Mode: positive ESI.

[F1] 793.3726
m/z 203.102 intensité 100 C8H15N2O4+ | m/z 411.187 intensité 67 | m/z 383.192 intensité 24 | m/z 366.162 intensité 17 C12H24N5O8+ | m/z 412.187 intensité 16
m/z 136.075 intensité 14 C8H10NO+ | m/z 159.074 intensité 14 | m/z 204.106 intensité 12 | m/z 459.185 intensité 12 | m/z 340.147 intensité 11
m/z 574.246 intensité 10 | m/z 225.123 intensité 8 C11H17N2O3+ | m/z 546.262 intensité 7 | m/z 244.129 intensité 6 | m/z 365.180 intensité 6
m/z 261.123 intensité 5 C14H17N2O3+ | m/z 197.128 intensité 5 C10H17N2O2+ | m/z 384.197 intensité 5 | m/z 229.152 intensité 4 | m/z 575.242 intensité 3
m/z 367.160 intensité 2 | m/z 367.186 intensité 2
Identity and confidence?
C35H53N8O13+; most likely C35H49N7O13 as [M+NH4]+. No structure assigned. Estimated probability 0.73. Retention 425 s.

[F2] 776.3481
m/z 203.101 intensité 100 C8H15N2O4+ | m/z 411.187 intensité 61 | m/z 437.190 intensité 28 | m/z 136.074 intensité 23 C8H10NO+ | m/z 383.193 intensité 22
m/z 225.122 intensité 19 C11H17N2O3+ | m/z 412.188 intensité 16 | m/z 197.128 intensité 15 C10H17N2O2+ | m/z 159.077 intensité 14 | m/z 366.164 intensité 13
m/z 204.103 intensité 10 | m/z 574.250 intensité 8 | m/z 438.197 intensité 8 | m/z 546.248 intensité 8 | m/z 229.153 intensité 7
m/z 340.151 intensité 7 | m/z 294.142 intensité 6 | m/z 575.249 intensité 5 | m/z 187.073 intensité 5 | m/z 438.157 intensité 4
m/z 230.109 intensité 4 | m/z 367.168 intensité 4
What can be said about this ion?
C35H50N7O13+; most likely C35H49N7O13 as [M+H]+. No structure assigned. Estimated probability 0.88. Retention 454 s.

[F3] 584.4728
m/z 133.086 intensité 100 C6H13O3+ | m/z 371.227 intensité 45 C16H35O9+ | m/z 177.112 intensité 37 C8H17O4+ | m/z 372.225 intensité 16 | m/z 239.148 intensité 9 C10H23O6+
m/z 221.140 intensité 9 | m/z 327.210 intensité 7 | m/z 134.089 intensité 6 | m/z 283.170 intensité 6 | m/z 135.102 intensité 5
m/z 222.151 intensité 5 | m/z 234.023 intensité 5 | m/z 320.011 intensité 5 | m/z 323.093 intensité 5 | m/z 216.917 intensité 5
m/z 132.073 intensité 4 | m/z 147.005 intensité 4 | m/z 226.103 intensité 4 | m/z 240.151 intensité 4 | m/z 241.075 intensité 4
m/z 293.033 intensité 4 | m/z 293.153 intensité 4
Which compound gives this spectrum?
Best ion formula, uncertain: C30H66NO9+. Likely class: Organooxygen compounds. Estimated probability 0.66. Retention 587 s.
Structure candidates for C30H62O9 [M+NH4]+, most likely first: CCCCCCCCCCCCCCOCCOCCOCCOCCOCCOCCOCCOCCO: 0.47; not listed: 0.53

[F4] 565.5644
m/z 310.307 intensité 100 C20H40NO+ | m/z 282.277 intensité 83 C18H36NO+ | m/z 283.282 intensité 31 | m/z 311.309 intensité 16 | m/z 281.291 intensité 12
m/z 300.304 intensité 11 | m/z 327.334 intensité 10 C20H43N2O+ | m/z 299.304 intensité 9 C18H39N2O+ | m/z 342.177 intensité 7 | m/z 120.083 intensité 6
m/z 130.068 intensité 6 | m/z 423.029 intensité 6 | m/z 290.146 intensité 5 | m/z 245.114 intensité 5 | m/z 252.008 intensité 5
m/z 347.083 intensité 5 | m/z 158.962 intensité 5 | m/z 171.039 intensité 4 | m/z 130.045 intensité 4
Which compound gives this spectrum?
[M+H]+ of C36H72N2O2; probably N-[2-(hexadecanoylamino)ethyl]octadecanamide, CCCCCCCCCCCCCCCCCC(=O)NCCNC(=O)CCCCCCCCCCCCCCC or a near isomer. Likely class: Fatty Acyls. This scan alone may not settle the call. Estimated probability 0.74. Retention 539 s.
Structure candidates for C36H72N2O2 [M+H]+, most likely first: N-[2-(hexadecanoylamino)ethyl]octadecanamide, CCCCCCCCCCCCCCCCCC(=O)NCCNC(=O)CCCCCCCCCCCCCCC: 0.74; not listed: 0.26

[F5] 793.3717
m/z 203.102 intensité 100 C8H15N2O4+ | m/z 411.186 intensité 85 | m/z 412.192 intensité 29 | m/z 244.126 intensité 18 C8H16N6O3+• | m/z 366.166 intensité 18
m/z 574.258 intensité 15 | m/z 136.076 intensité 15 C8H10NO+ | m/z 383.194 intensité 15 | m/z 225.124 intensité 13 C11H17N2O3+ | m/z 340.144 intensité 10
m/z 384.195 intensité 9 | m/z 159.074 intensité 8 | m/z 546.255 intensité 8 | m/z 197.129 intensité 8 C10H17N2O2+ | m/z 204.100 intensité 8 C12H14NO2+
m/z 294.149 intensité 8 C19H20NO2+ | m/z 547.263 intensité 7 | m/z 575.256 intensité 6 | m/z 229.152 intensité 5 | m/z 261.123 intensité 5 C14H17N2O3+
m/z 576.259 intensité 4 | m/z 211.143 intensité 4 C11H19N2O2+
Annotation?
C35H53N8O13+; most likely C35H49N7O13 as [M+NH4]+. No structure assigned. Estimated probability 0.72. Retention 459 s.

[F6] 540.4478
m/z 133.086 intensité 100 | m/z 327.199 intensité 97 C14H31O8+ | m/z 177.112 intensité 85 | m/z 311.294 intensité 55 | m/z 282.280 intensité 38
m/z 283.174 intensité 37 C12H27O7+ | m/z 283.261 intensité 36 C18H35O2+ | m/z 256.263 intensité 31 C16H34NO+ | m/z 284.293 intensité 29 C18H38NO+ | m/z 328.205 intensité 24
m/z 312.294 intensité 17 | m/z 239.143 intensité 15 | m/z 221.134 intensité 15 | m/z 257.264 intensité 15 | m/z 134.090 intensité 15
m/z 233.095 intensité 11 | m/z 285.290 intensité 10 | m/z 195.120 intensité 7 | m/z 523.415 intensité 6 C28H59O8+ loss of NH3 | m/z 441.213 intensité 6
m/z 171.070 intensité 6 | m/z 485.309 intensité 5
Best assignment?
Best ion formula, uncertain: C28H62NO8+. Estimated probability 0.58. Retention 588 s.

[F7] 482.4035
m/z 133.085 intensité 100 | m/z 283.175 intensité 80 C12H27O7+ loss of C13H29N | m/z 177.111 intensité 34 | m/z 195.122 intensité 25 C8H19O5+ | m/z 239.149 intensité 13 C10H23O6+
m/z 284.177 intensité 10 | m/z 151.092 intensité 6 | m/z 134.089 intensité 6 | m/z 178.116 intensité 4 | m/z 222.141 intensité 4
m/z 211.036 intensité 3 | m/z 285.181 intensité 3 | m/z 299.058 intensité 3 | m/z 150.077 intensité 3 | m/z 235.108 intensité 3
m/z 480.221 intensité 3 | m/z 223.064 intensité 3 | m/z 323.127 intensité 3 | m/z 450.340 intensité 2 | m/z 336.087 intensité 2
m/z 161.021 intensité 2 | m/z 122.032 intensité 2
Best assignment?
C25H56NO7+; most likely C25H52O7 as [M+NH4]+. No structure assigned. Estimated probability 0.89. Retention 575 s.
Structure candidates for C25H52O7 [M+NH4]+, most likely first: CCCCCCCCCCCCCOCCOCCOCCOCCOCCOCCO: 0.24; CCCCCCCCCCCC(C)OCCOCCOCCOCCOCCOCCO (in silico): 0.08; not listed: 0.68

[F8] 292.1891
m/z 120.080 intensité 100 C8H10N+ loss of C9H16O3 | m/z 166.083 intensité 17 | m/z 201.095 intensité 16 | m/z 158.059 intensité 15 C10H8NO+ loss of C7H18O2 | m/z 249.163 intensité 11
m/z 130.066 intensité 11 | m/z 176.067 intensité 9 | m/z 161.094 intensité 8 | m/z 121.081 intensité 6 | m/z 231.118 intensité 5
m/z 133.060 intensité 5 | m/z 134.096 intensité 5 C9H12N+ loss of C8H14O3 | m/z 218.103 intensité 5 | m/z 107.049 intensité 5 C7H7O+ loss of C10H19NO2 | m/z 110.073 intensité 4
m/z 131.050 intensité 4 C9H7O+ loss of C8H19NO2 | m/z 248.109 intensité 4
Identity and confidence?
[M+H]+ of C17H25NO3; a weak lead is Phe-C8:0, CCCCCCCC(=O)NC(Cc1ccccc1)C(=O)O or something close to it. Likely class: Carboxylic acids and derivatives. This scan alone may not settle the call. Estimated probability 0.69. Retention 511 s.
Structure candidates for C17H25NO3 [M+H]+, most likely first: Phe-C8:0, CCCCCCCC(=O)NC(Cc1ccccc1)C(=O)O: 0.38; 2-(5,5-dimethylhexanoylamino)-3-phenylpropanoic acid, CC(C)(C)CCCC(=O)NC(Cc1ccccc1)C(=O)O: 0.04; CCCC(C)CCC(=O)NC(Cc1ccccc1)C(=O)O (in silico): 0.03; not listed: 0.55

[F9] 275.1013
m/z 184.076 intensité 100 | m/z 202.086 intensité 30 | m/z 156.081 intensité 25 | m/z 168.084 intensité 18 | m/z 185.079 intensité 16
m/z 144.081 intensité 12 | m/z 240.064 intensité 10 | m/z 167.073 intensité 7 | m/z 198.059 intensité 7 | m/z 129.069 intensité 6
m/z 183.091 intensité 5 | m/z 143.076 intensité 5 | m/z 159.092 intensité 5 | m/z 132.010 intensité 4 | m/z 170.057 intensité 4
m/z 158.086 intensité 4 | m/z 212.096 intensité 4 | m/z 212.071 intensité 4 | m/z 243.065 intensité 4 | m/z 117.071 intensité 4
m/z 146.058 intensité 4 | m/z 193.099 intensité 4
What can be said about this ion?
Small ions: 156.081 C11H10N+, 144.081 C10H10N+, 129.069 C10H9+. Retention 474 s.

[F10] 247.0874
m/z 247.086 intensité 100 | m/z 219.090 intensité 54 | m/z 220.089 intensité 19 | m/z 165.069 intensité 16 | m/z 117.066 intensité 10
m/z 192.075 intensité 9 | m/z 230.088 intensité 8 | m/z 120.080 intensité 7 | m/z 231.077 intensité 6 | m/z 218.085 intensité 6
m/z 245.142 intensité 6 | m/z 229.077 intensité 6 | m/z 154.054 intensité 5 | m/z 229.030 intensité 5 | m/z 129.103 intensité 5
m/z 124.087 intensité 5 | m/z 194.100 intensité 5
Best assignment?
The ion is C16H11N2O+. This scan alone may not settle the call. Retention 433 s.

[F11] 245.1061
m/z 245.106 intensité 100 C17H13N2+ (precursor) | m/z 218.095 intensité 80 C16H12N+ loss of HCN | m/z 130.066 intensité 36 C9H8N+ loss of C8H5N | m/z 217.085 intensité 34 | m/z 219.097 intensité 15
m/z 154.073 intensité 9 | m/z 243.090 intensité 8 | m/z 184.113 intensité 7 | m/z 110.062 intensité 6 | m/z 148.086 intensité 6
m/z 124.086 intensité 6 | m/z 185.072 intensité 5 | m/z 151.150 intensité 5 | m/z 95.085 intensité 5 | m/z 126.079 intensité 5
m/z 121.102 intensité 4 | m/z 200.087 intensité 4 | m/z 117.047 intensité 4 | m/z 159.110 intensité 4
Annotation?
C17H13N2+; most likely C17H12N2 as [M+H]+. No structure assigned. This scan alone may not settle the call. Estimated probability 0.89. Retention 469 s.

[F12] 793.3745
m/z 203.103 intensité 100 | m/z 411.187 intensité 80 | m/z 383.191 intensité 28 | m/z 366.166 intensité 26 | m/z 412.190 intensité 19
m/z 574.249 intensité 18 | m/z 159.076 intensité 16 C6H11N2O3+ | m/z 225.123 intensité 16 C11H17N2O3+ | m/z 459.181 intensité 15 | m/z 136.076 intensité 13 C8H10NO+
m/z 204.105 intensité 12 | m/z 340.150 intensité 11 | m/z 197.129 intensité 8 C10H17N2O2+ | m/z 546.253 intensité 8 | m/z 367.170 intensité 8
m/z 384.198 intensité 7 | m/z 575.249 intensité 6 | m/z 229.153 intensité 6 C11H21N2O3+ | m/z 413.195 intensité 6 | m/z 365.180 intensité 4
m/z 547.266 intensité 4 | m/z 244.131 intensité 3
Annotation?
C35H53N8O13+; most likely C35H49N7O13 as [M+NH4]+. No structure assigned. Estimated probability 0.72. Retention 422 s.

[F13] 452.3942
m/z 239.146 intensité 100 C10H23O6+ | m/z 133.086 intensité 47 | m/z 195.121 intensité 17 C8H19O5+ | m/z 259.107 intensité 17 | m/z 240.157 intensité 16
m/z 177.110 intensité 16 | m/z 293.093 intensité 15 | m/z 100.021 intensité 11 | m/z 151.095 intensité 9 C6H15O4+ | m/z 213.125 intensité 7
m/z 196.132 intensité 7 C11H18NO2+ | m/z 247.097 intensité 7 | m/z 266.115 intensité 6 | m/z 280.054 intensité 6 | m/z 284.099 intensité 6
m/z 135.080 intensité 6 C9H11O+ | m/z 237.145 intensité 5 | m/z 126.091 intensité 5 | m/z 229.133 intensité 5 | m/z 279.039 intensité 5
m/z 134.083 intensité 5 | m/z 153.115 intensité 5
What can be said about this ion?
C24H54NO6+; most likely C24H50O6 as [M+NH4]+. No structure assigned. Estimated probability 0.83. Retention 590 s.
Structure candidates for C24H50O6 [M+NH4]+, most likely first: CCCCCCCCCCCCCCOCCOCCOCCOCCOCCO: 0.13; CCCCCCCCCCCCC(C)OCCOCCOCCOCCOCCO (in silico): 0.09; not listed: 0.78

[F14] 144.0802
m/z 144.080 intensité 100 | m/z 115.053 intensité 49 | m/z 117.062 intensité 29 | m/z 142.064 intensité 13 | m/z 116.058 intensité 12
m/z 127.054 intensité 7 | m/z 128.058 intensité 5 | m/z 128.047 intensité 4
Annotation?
The ion is C10H10N+. Retention 475 s.

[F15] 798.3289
m/z 798.328 intensité 100 C35H49N7NaO13+ (precursor) | m/z 459.185 intensité 35 | m/z 574.211 intensité 15 | m/z 460.188 intensité 9 | m/z 437.195 intensité 9
m/z 229.151 intensité 7 C9H22N2NaO3+ | m/z 203.103 intensité 7 | m/z 575.213 intensité 6 | m/z 362.131 intensité 5 | m/z 411.183 intensité 5
m/z 556.199 intensité 5 | m/z 528.202 intensité 4 | m/z 197.130 intensité 4 | m/z 412.188 intensité 4 | m/z 204.112 intensité 4 C11H14N3O+
m/z 244.132 intensité 4 C15H18NO2+ | m/z 557.202 intensité 4 | m/z 363.144 intensité 3 | m/z 483.181 intensité 3 | m/z 711.304 intensité 3
m/z 183.151 intensité 3 | m/z 251.138 intensité 3
What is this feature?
C35H49N7NaO13+; most likely C35H49N7O13 as [M+Na]+. No structure assigned. Another ion of the same compound would help confirm this. Estimated probability 0.87. Retention 457 s.

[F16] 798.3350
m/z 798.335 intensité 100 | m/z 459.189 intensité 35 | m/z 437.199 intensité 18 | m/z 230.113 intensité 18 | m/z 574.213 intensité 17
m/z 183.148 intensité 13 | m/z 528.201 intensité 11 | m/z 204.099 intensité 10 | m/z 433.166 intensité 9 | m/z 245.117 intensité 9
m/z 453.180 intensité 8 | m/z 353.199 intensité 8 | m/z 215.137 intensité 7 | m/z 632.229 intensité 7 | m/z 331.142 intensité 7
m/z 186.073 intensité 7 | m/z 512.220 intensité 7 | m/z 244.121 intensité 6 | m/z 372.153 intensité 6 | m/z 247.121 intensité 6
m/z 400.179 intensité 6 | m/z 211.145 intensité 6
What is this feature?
Unknown. Retention 452 s.

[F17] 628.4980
m/z 133.085 intensité 100 C6H13O3+ | m/z 415.254 intensité 77 C18H39O10+ | m/z 177.111 intensité 51 C8H17O4+ | m/z 134.089 intensité 15 | m/z 221.134 intensité 13
m/z 195.123 intensité 11 C8H19O5+ | m/z 416.254 intensité 10 | m/z 355.070 intensité 10 | m/z 283.178 intensité 10 | m/z 628.496 intensité 8 C32H70NO10+ (precursor)
m/z 371.235 intensité 8 | m/z 313.081 intensité 7 | m/z 219.077 intensité 7 | m/z 239.145 intensité 7 | m/z 327.198 intensité 7 C14H31O8+
m/z 281.289 intensité 6 | m/z 208.062 intensité 6 | m/z 495.251 intensité 6 | m/z 356.066 intensité 6 | m/z 137.040 intensité 6
m/z 251.025 intensité 5 | m/z 397.237 intensité 5
Annotation?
C32H70NO10+; most likely C32H66O10 as [M+NH4]+. No structure assigned. Estimated probability 0.73. Retention 586 s.
Structure candidates for C32H66O10 [M+NH4]+, most likely first: CCCCCCCCCCCCCCOCCOCCOCCOCCOCCOCCOCCOCCOCCO: 0.51; not listed: 0.49

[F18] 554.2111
m/z 245.113 intensité 100 C10H17N2O5+ | m/z 136.076 intensité 30 C8H10NO+ | m/z 203.106 intensité 17 C13H15O2+ | m/z 171.073 intensité 14 | m/z 120.080 intensité 11 C8H10N+
m/z 282.113 intensité 11 C17H16NO3+ | m/z 246.123 intensité 11 C13H16N3O2+ | m/z 166.083 intensité 9 | m/z 235.116 intensité 8 C10H19O6+ | m/z 217.133 intensité 8 C13H17N2O+
m/z 229.102 intensité 8 C6H17N2O7+ | m/z 137.077 intensité 8 | m/z 359.094 intensité 7 | m/z 232.128 intensité 7 C9H18N3O4+ | m/z 297.113 intensité 7
m/z 133.067 intensité 7 | m/z 201.126 intensité 7 C14H17O+ | m/z 112.081 intensité 6 | m/z 189.041 intensité 6 | m/z 179.086 intensité 6
m/z 188.057 intensité 6 | m/z 96.081 intensité 6 C6H10N+
Annotation?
Best ion formula, uncertain: C28H32N3O9+. This scan alone may not settle the call. Estimated probability 0.73. Retention 425 s.

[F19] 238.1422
m/z 178.122 intensité 100 C11H16NO+ loss of C2H4O2 | m/z 136.113 intensité 22 | m/z 238.139 intensité 14 | m/z 179.126 intensité 12 | m/z 120.079 intensité 9
m/z 109.064 intensité 8 C7H9O+ loss of C6H11NO2 | m/z 144.046 intensité 8 | m/z 148.069 intensité 7 | m/z 150.126 intensité 7 | m/z 189.102 intensité 6
m/z 137.100 intensité 5 | m/z 142.061 intensité 4
Annotation?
C13H20NO3+; most likely C13H19NO3 as [M+H]+. No structure assigned. This scan alone may not settle the call. Estimated probability 0.83. Retention 432 s.

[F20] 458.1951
m/z 229.154 intensité 100 C11H21N2O3+ | m/z 230.159 intensité 14 | m/z 202.050 intensité 11 C11H8NO3+ | m/z 183.145 intensité 9 | m/z 154.046 intensité 8
m/z 193.126 intensité 7 C9H21O2S+ | m/z 203.057 intensité 7 | m/z 187.103 intensité 6 | m/z 158.119 intensité 5 | m/z 116.082 intensité 5 C4H10N3O+
m/z 166.095 intensité 5 | m/z 243.127 intensité 5 | m/z 169.069 intensité 5 | m/z 409.227 intensité 5 | m/z 181.094 intensité 5
m/z 130.052 intensité 5 | m/z 176.061 intensité 4 | m/z 263.058 intensité 4 C10H15O6S+ loss of C10H17N3O | m/z 241.143 intensité 4 C13H21O4+ | m/z 251.138 intensité 4 C13H19N2O3+
m/z 213.042 intensité 4 C6H13O6S+
Identity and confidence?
Best ion formula, uncertain: C20H32N3O7S+. Estimated probability 0.60. Retention 483 s.

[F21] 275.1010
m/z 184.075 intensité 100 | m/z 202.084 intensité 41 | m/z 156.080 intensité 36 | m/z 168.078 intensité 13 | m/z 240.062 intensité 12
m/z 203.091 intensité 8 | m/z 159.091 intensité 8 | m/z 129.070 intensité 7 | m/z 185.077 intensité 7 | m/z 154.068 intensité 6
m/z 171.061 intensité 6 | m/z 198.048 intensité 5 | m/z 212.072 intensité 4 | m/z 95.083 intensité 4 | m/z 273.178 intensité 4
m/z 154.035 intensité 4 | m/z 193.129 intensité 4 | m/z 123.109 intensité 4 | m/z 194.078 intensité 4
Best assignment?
Tentative formulas, best first: C14H15N2O4+ 0.45. Small ions: 159.091 C10H11N2+, 156.080 C11H10N+, 129.070 C10H9+. Retention 485 s.

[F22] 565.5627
m/z 310.309 intensité 100 C20H40NO+ | m/z 282.280 intensité 91 | m/z 299.305 intensité 25 C18H39N2O+ | m/z 281.296 intensité 22 | m/z 283.279 intensité 21
m/z 311.314 intensité 20 | m/z 309.324 intensité 17 C20H41N2+ | m/z 327.337 intensité 15 C20H43N2O+ | m/z 565.563 intensité 6 C36H73N2O2+ (precursor) | m/z 312.321 intensité 5
m/z 295.162 intensité 5 | m/z 284.292 intensité 5 C18H38NO+ | m/z 328.341 intensité 5 | m/z 365.192 intensité 4 | m/z 399.251 intensité 4
m/z 229.150 intensité 3 | m/z 377.167 intensité 3 | m/z 247.104 intensité 3 | m/z 323.161 intensité 3 | m/z 169.098 intensité 3
m/z 311.106 intensité 3 | m/z 425.158 intensité 3
Best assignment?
[M+H]+ of C36H72N2O2; probably N-[2-(hexadecanoylamino)ethyl]octadecanamide, CCCCCCCCCCCCCCCCCC(=O)NCCNC(=O)CCCCCCCCCCCCCCC or a near isomer. This scan alone may not settle the call. Estimated probability 0.71. Retention 564 s.
Structure candidates for C36H72N2O2 [M+H]+, most likely first: N-[2-(hexadecanoylamino)ethyl]octadecanamide, CCCCCCCCCCCCCCCCCC(=O)NCCNC(=O)CCCCCCCCCCCCCCC: 0.71; not listed: 0.29

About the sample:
Source: Cutibacterium acnes
Acquired on: maXis
Material: culture supernatant XAD16 extract
Setting: anaerobic culture
Treatment: monoculture
Strain: KPA171202
Medium: BHI liquid medium
Method: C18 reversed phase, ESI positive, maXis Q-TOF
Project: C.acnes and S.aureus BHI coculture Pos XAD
